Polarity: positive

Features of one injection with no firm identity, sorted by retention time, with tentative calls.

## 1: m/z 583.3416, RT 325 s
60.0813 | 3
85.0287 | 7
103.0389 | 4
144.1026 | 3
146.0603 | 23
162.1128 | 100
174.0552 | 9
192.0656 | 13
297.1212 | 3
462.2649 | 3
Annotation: Fragments with one fitting formula: 162.1128 C7H16NO3+, 85.0287 C4H5O2+.

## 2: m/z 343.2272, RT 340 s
79.0546 | 36 <C6H7+>
81.0700 | 48 <C6H9+>
93.0700 | 45 <C7H9+>
95.0161 | 100
95.0857 | 45 <C7H11+>
107.0859 | 44 <C8H11+>
149.1327 | 88 <C11H17+>
177.1278 | 39 <C12H17O+>
325.2157 | 34 <C22H29O2+ loss of H2O>
343.2275 | 51 <C22H31O3+ precursor>
Annotation: Composition C22H31O3+; not identified further. Estimated probability 0.99.

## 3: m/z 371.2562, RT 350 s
60.0813 | 7
71.0859 | 4 <C5H11+>
84.0810 | 9
85.0286 | 93 <C4H5O2+>
86.0317 | 5
90.9767 | 6
95.0855 | 4 <C7H11+>
99.0442 | 5 <C5H7O2+>
105.0701 | 8 <C8H9+>
371.2544 | 100 <C22H36NaO3+ precursor>
Annotation: Best ion formula, uncertain: C22H36NaO3+. Estimated probability 0.55.
